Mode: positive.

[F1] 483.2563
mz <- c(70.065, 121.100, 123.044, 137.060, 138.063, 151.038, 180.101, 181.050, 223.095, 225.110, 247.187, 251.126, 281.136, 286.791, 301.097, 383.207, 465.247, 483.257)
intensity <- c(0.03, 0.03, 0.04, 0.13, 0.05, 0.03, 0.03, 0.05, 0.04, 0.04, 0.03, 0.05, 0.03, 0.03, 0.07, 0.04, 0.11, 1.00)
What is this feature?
Precursor loses H2O to 465.247. Low-mass fragments fit 70.065 C4H8N+. Formula: undetermined. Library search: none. Retention time: 187 s.

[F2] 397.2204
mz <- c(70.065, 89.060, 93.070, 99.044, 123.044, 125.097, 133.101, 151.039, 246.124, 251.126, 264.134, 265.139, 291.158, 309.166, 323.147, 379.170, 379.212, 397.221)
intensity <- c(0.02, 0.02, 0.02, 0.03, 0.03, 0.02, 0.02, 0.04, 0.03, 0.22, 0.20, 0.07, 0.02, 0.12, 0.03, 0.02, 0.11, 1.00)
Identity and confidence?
Low-mass fragments fit 133.101 C10H13+, 125.097 C8H13O+, 99.044 C5H7O2+, 93.070 C7H9+, 89.060 C4H9O2+, 70.065 C4H8N+. Formula: undetermined. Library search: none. Retention time: 188 s.

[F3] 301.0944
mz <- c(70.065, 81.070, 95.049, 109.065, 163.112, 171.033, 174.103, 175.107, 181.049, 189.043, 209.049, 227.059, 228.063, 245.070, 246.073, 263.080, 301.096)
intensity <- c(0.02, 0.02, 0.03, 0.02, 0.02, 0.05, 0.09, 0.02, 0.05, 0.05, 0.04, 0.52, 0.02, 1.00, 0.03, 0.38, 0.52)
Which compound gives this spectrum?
Likely metal adduct ion. Retention time: 188 s.

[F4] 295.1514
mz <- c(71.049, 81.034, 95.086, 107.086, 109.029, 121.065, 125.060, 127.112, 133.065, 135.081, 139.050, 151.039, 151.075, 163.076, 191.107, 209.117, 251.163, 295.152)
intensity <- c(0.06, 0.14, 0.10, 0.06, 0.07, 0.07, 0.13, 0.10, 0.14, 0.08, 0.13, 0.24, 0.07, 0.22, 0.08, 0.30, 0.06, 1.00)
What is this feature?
Likely formula C14H24O5 ([M+Na]+, ion C14H24NaO5+). Retention time: 188 s.
Assigned peaks: 295.152 C14H24NaO5+ (precursor) | 251.163 C13H24NaO3+ (loss of CO2) | 209.117 C12H17O3+ (loss of C2H7NaO2) | 191.107 C12H15O2+ | 151.075 C9H11O2+ | 151.039 C8H7O3+ | 135.081 C9H11O+ | 133.065 C9H9O+ | 127.112 C8H15O+ | 125.060 C7H9O2+ | 121.065 C8H9O+ | 109.029 C6H5O2+ | 107.086 C8H11+ | 95.086 C7H11+ | 81.034 C5H5O+ | 71.049 C4H7O+

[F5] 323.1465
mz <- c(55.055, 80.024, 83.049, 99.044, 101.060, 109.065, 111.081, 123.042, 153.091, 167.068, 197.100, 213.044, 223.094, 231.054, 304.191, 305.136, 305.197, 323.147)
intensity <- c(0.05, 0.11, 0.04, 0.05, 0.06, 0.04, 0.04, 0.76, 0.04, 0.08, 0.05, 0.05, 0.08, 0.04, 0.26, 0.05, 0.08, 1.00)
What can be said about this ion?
Likely formula C15H24O6 ([M+Na]+, ion C15H24NaO6+). Retention time: 188 s.
Structure candidates for C15H24O6 [M+Na]+, most likely first: 6,7,13,14,20,21-hexaoxatrispiro[4.2.48.2.415.25]henicosane, C1CCC2(C1)OOC1(CCCC1)OOC1(CCCC1)OO2 (0.10) | none of these (0.90)
Assigned peaks: 323.147 C15H24NaO6+ (precursor) | 305.136 C15H22NaO5+ (loss of H2O) | 223.094 C10H16NaO4+ | 167.068 C7H12NaO3+ | 153.091 C9H13O2+ | 123.042 C5H8NaO2+ | 111.081 C7H11O+ | 109.065 C7H9O+ | 101.060 C5H9O2+ | 99.044 C5H7O2+ | 83.049 C5H7O+ | 55.055 C4H7+

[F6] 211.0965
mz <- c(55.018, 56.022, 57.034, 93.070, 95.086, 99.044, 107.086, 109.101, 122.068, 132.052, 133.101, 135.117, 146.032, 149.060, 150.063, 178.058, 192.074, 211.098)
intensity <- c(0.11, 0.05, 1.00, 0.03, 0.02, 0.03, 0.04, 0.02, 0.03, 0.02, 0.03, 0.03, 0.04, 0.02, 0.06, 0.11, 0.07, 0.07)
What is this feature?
Likely formula C11H14O4 ([M+H]+, ion C11H15O4+). Retention time: 189 s.
Assigned peaks: 211.098 C11H15O4+ (precursor) | 57.034 C3H5O+ | 55.018 C3H3O+

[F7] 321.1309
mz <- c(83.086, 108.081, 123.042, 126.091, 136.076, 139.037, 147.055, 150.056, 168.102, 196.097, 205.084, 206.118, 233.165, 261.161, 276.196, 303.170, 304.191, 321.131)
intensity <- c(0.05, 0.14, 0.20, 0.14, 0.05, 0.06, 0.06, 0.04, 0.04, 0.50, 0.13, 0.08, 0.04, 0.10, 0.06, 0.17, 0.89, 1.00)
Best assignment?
The ion is C15H22NaO6+. This scan alone may not settle the call. Some main peaks are unassigned, so the spectrum may be mixed. Retention time: 189 s.

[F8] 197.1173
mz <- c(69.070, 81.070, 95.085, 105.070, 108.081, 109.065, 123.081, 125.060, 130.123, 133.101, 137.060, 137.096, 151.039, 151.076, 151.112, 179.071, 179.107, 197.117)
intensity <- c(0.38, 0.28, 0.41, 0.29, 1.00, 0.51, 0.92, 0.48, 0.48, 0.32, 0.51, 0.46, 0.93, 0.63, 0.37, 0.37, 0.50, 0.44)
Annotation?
Precursor loses H2O to 179.107, CH2O2 to 151.112, C2H6O to 151.076, C2H4O2 to 137.096. Low-mass fragments fit 151.112 C10H15O+, 137.096 C9H13O+, 133.101 C10H13+, 125.060 C7H9O2+, 123.081 C8H11O+, 109.065 C7H9O+, 105.070 C8H9+, 95.085 C7H11+, 81.070 C6H9+, 69.070 C5H9+. Formula: undetermined. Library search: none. Retention time: 189 s.

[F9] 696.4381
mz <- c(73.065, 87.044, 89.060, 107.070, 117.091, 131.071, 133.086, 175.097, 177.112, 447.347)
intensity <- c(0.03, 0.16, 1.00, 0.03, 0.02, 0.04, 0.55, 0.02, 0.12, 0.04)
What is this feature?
Likely HO-PEG15-OH, OCCOCCOCCOCCOCCOCCOCCOCCOCCOCCOCCOCCOCCOCCOCCO (C30H62O16, [M+NH4]+). Class: Organooxygen compounds. Retention time: 190 s.
Structure candidates for C30H62O16 [M+NH4]+, most likely first: HO-PEG15-OH, OCCOCCOCCOCCOCCOCCOCCOCCOCCOCCOCCOCCOCCOCCOCCO (0.74) | none of these (0.26)
Assigned peaks: 177.112 C8H17O4+ (*CCOCCOCCOCCO) | 133.086 C6H13O3+ (*CCOCCOCCO) | 131.071 C6H11O3+ | 89.060 C4H9O2+ (*CCOCCO) | 87.044 C4H7O2+

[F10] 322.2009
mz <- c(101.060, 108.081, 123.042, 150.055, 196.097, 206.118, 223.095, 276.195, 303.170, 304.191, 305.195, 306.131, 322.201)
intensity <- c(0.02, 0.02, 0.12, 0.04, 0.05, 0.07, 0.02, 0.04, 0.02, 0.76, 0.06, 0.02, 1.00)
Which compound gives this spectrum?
Likely formula C18H27NO4 ([M+H]+, ion C18H28NO4+). Retention time: 190 s.
Structure candidates for C18H27NO4 [M+H]+, most likely first: 7-[5-[(E)-3-oxooct-1-enyl]-1,3-oxazol-4-yl]heptanoic acid, CCCCCC(=O)C=Cc1ocnc1CCCCCCC(=O)O (0.05) | 4-(10-carboxydecylamino)benzoic acid, O=C(O)CCCCCCCCCCNc1ccc(C(=O)O)cc1 (0.05) | none of these (0.90)
Assigned peaks: 322.201 C18H28NO4+ (precursor) | 304.191 C18H26NO3+ (loss of H2O) | 276.195 C17H26NO2+ (loss of CH2O2) | 206.118 C12H16NO2+ | 196.097 C10H14NO3+ | 150.055 C8H8NO2+

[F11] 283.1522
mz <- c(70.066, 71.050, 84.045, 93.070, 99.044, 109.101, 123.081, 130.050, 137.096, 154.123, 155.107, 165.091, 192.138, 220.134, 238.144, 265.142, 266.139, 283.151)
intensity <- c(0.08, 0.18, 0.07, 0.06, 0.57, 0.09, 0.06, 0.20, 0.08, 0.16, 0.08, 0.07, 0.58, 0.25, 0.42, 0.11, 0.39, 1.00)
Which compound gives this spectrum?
Precursor loses H2O to 265.142. Low-mass fragments fit 155.107 C9H15O2+, 154.123 C9H16NO+, 137.096 C9H13O+, 123.081 C8H11O+, 109.101 C8H13+, 99.044 C5H7O2+, 93.070 C7H9+, 84.045 C4H6NO+, 71.050 C4H7O+, 70.066 C4H8N+. Formula: undetermined. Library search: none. Retention time: 191 s.

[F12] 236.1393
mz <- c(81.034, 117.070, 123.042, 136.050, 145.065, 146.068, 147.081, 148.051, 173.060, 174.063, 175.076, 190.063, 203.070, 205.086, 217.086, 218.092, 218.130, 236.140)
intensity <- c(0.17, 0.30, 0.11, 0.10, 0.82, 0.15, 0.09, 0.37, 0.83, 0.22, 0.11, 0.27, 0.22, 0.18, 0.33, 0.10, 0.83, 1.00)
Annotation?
The ion is C12H18N3O2+. Retention time: 191 s.
Assigned peaks: 236.140 C12H18N3O2+ (precursor) | 218.130 C12H16N3O+ (loss of H2O) | 175.076 C11H11O2+ (loss of CH7N3) | 148.051 C7H6N3O+ (loss of C5H12O) | 147.081 C10H11O+ (loss of C2H7N3O) | 145.065 C10H9O+ (loss of C2H9N3O) | 136.050 C6H6N3O+ | 123.042 C5H5N3O+• | 117.070 C9H9+ | 81.034 C5H5O+

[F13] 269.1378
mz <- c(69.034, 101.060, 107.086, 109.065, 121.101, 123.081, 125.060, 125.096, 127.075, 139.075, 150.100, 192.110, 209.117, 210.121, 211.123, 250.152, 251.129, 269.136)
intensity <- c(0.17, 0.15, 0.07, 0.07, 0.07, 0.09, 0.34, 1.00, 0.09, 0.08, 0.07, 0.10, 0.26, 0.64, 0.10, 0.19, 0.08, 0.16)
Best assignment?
Likely formula C14H20O5 ([M+H]+, ion C14H21O5+). Retention time: 191 s.
Assigned peaks: 269.136 C14H21O5+ (precursor) | 251.129 C14H19O4+ (loss of H2O) | 209.117 C12H17O3+ (loss of C2H4O2) | 139.075 C8H11O2+ | 127.075 C7H11O2+ | 125.096 C8H13O+ | 125.060 C7H9O2+ | 123.081 C8H11O+ | 109.065 C7H9O+ | 107.086 C8H11+ | 101.060 C5H9O2+ | 69.034 C4H5O+

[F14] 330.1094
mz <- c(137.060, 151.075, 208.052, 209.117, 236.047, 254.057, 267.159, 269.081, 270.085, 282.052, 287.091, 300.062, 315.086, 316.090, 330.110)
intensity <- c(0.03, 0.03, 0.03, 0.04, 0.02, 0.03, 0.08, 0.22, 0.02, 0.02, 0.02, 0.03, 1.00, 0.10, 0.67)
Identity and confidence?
Likely metal adduct ion. Retention time: 192 s.

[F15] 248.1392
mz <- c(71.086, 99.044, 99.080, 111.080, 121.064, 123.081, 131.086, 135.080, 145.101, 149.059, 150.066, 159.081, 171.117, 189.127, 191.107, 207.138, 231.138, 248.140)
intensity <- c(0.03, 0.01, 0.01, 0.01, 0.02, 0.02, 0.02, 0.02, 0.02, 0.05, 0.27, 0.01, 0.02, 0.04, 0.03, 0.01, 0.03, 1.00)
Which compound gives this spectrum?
Tentatively 3,N4-4-Oxo-(2E)-nonenal-cytosine, CCCCCC(=O)Cc1cnc2cc[nH]c(=O)n12 (C13H17N3O2, [M+H]+). Retention time: 192 s.
Structure candidates for C13H17N3O2 [M+H]+, most likely first: 3,N4-4-Oxo-(2E)-nonenal-cytosine, CCCCCC(=O)Cc1cnc2cc[nH]c(=O)n12 (0.51) | N-(2-oxo-1,3-dihydrobenzimidazol-5-yl)hexanamide, CCCCCC(=O)Nc1ccc2[nH]c(=O)[nH]c2c1 (0.05) | none of these (0.44)
Assigned peaks: 248.140 C13H18N3O2+ (precursor) | 191.107 C12H15O2+ (loss of CH3N3) | 159.081 C11H11O+ (loss of C2H7N3O) | 150.066 C7H8N3O+ (loss of C6H10O) | 149.059 C7H7N3O+• | 145.101 C11H13+ | 135.080 C9H11O+ | 131.086 C10H11+ | 123.081 C8H11O+ | 121.064 C8H9O+ | 111.080 C7H11O+ | 99.080 C6H11O+ | 99.044 C5H7O2+ | 71.086 C5H11+

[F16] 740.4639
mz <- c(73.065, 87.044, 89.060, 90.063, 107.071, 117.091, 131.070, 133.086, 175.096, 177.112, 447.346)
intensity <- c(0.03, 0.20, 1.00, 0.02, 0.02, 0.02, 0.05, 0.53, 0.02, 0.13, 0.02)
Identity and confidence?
Likely HO-PEG16-OH, OCCOCCOCCOCCOCCOCCOCCOCCOCCOCCOCCOCCOCCOCCOCCOCCO (C32H66O17, [M+NH4]+). Class: Organooxygen compounds. Retention time: 193 s.
Structure candidates for C32H66O17 [M+NH4]+, most likely first: HO-PEG16-OH, OCCOCCOCCOCCOCCOCCOCCOCCOCCOCCOCCOCCOCCOCCOCCOCCO (0.84) | none of these (0.16)
Assigned peaks: 177.112 C8H17O4+ (*CCOCCOCCOCCO) | 133.086 C6H13O3+ (*CCOCCOCCO) | 131.070 C6H11O3+ | 89.060 C4H9O2+ (*CCOCCO) | 87.044 C4H7O2+

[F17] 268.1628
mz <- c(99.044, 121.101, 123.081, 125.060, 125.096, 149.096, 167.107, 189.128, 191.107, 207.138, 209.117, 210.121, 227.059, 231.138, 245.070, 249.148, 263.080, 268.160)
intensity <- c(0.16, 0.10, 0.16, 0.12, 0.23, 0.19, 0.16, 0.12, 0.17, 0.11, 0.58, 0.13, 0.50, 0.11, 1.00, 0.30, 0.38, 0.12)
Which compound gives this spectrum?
Low-mass fragments fit 125.096 C8H13O+, 99.044 C5H7O2+. Formula: undetermined. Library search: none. Retention time: 194 s.

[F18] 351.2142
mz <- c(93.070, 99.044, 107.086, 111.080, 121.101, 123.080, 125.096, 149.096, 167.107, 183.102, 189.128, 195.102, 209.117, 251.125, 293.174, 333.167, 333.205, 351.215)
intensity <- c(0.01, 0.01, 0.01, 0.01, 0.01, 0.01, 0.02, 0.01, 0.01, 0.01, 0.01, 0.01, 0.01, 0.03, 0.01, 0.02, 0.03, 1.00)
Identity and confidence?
Best ion formula, uncertain: C18H32NaO5+. This spectrum alone may not be enough to confirm it. Retention time: 194 s.
Assigned peaks: 351.215 C18H32NaO5+ (precursor) | 333.205 C18H30NaO4+ (loss of H2O) | 251.125 C12H20NaO4+ | 209.117 C12H17O3+ | 195.102 C11H15O3+ | 189.128 C13H17O+ | 183.102 C10H15O3+ | 167.107 C10H15O2+ | 149.096 C10H13O+ | 125.096 C8H13O+ | 123.080 C8H11O+ | 111.080 C7H11O+ | 107.086 C8H11+ | 99.044 C5H7O2+ | 93.070 C7H9+

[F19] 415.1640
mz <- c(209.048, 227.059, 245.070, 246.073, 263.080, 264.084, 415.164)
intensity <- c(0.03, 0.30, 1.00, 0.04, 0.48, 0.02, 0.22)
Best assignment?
Tentative formulas, best first: C16H33O8P2+ (score 0.14, explains 100%); C17H27N4O6S+ (score 0.11, explains 95%). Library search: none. Retention time: 195 s.

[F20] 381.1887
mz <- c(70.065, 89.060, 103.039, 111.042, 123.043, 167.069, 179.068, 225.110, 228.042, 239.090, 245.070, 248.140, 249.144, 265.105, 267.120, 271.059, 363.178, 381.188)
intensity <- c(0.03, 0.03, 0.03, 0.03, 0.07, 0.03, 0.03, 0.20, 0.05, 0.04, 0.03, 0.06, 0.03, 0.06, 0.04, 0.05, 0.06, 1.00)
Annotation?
Precursor loses H2O to 363.178. Low-mass fragments fit 103.039 C4H7O3+, 89.060 C4H9O2+, 70.065 C4H8N+. Formula: undetermined. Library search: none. Retention time: 195 s.

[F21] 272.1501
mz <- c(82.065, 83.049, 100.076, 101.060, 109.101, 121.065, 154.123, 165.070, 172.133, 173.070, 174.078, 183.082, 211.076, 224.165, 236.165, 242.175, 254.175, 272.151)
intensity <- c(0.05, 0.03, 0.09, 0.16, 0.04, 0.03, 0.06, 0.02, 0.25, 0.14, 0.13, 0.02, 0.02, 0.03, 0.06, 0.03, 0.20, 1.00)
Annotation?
The ion is C14H18N5O+. This scan alone may not settle the call. Retention time: 196 s.

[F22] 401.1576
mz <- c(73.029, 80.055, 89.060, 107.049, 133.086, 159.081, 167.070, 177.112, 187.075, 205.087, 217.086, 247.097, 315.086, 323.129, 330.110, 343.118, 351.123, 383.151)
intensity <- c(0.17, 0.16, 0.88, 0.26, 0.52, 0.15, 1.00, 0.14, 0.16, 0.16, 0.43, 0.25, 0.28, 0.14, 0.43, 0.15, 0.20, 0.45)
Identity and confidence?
Likely calcium adduct ion: CaC16H29N2O7+. Retention time: 196 s.

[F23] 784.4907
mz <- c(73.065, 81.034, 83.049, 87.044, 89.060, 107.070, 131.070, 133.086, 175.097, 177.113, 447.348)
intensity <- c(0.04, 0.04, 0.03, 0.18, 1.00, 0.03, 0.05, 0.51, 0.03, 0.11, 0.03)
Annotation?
Likely HO-PEG17-OH, OCCOCCOCCOCCOCCOCCOCCOCCOCCOCCOCCOCCOCCOCCOCCOCCOCCO (C34H70O18, [M+NH4]+). Class: Organooxygen compounds. Retention time: 197 s.
Structure candidates for C34H70O18 [M+NH4]+, most likely first: HO-PEG17-OH, OCCOCCOCCOCCOCCOCCOCCOCCOCCOCCOCCOCCOCCOCCOCCOCCOCCO (0.87) | none of these (0.13)
Assigned peaks: 177.113 C8H17O4+ (*CCOCCOCCOCCO) | 133.086 C6H13O3+ (*CCOCCOCCO) | 131.070 C6H11O3+ | 89.060 C4H9O2+ (*CCOCCO) | 87.044 C4H7O2+ | 81.034 C5H5O+

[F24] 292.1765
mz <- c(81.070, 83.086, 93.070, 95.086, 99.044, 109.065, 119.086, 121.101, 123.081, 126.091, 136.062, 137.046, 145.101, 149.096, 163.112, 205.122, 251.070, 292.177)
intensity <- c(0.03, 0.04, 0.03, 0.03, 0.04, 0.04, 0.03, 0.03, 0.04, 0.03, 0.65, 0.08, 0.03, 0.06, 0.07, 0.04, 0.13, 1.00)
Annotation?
Best ion formula, uncertain: C13H26NO6+. This spectrum alone may not be enough to confirm it. Retention time: 198 s.

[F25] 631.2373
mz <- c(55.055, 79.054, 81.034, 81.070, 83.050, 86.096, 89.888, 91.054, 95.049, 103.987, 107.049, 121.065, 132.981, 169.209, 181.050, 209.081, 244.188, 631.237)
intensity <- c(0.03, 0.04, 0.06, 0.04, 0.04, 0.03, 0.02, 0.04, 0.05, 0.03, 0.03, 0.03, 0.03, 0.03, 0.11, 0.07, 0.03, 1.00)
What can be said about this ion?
Low-mass fragments fit 121.065 C8H9O+, 107.049 C7H7O+, 95.049 C6H7O+, 91.054 C7H7+, 86.096 C5H12N+, 83.050 C5H7O+, 81.070 C6H9+, 81.034 C5H5O+, 79.054 C6H7+, 55.055 C4H7+. Formula: undetermined. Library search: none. Retention time: 198 s.

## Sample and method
Organism: Homo sapiens
Mass spectrometer: Q Exactive
Material: feces
Method: C18 RP-UHPLC Q Exactive positive
Swab type: S3
Extract: 90% ethanol
Study: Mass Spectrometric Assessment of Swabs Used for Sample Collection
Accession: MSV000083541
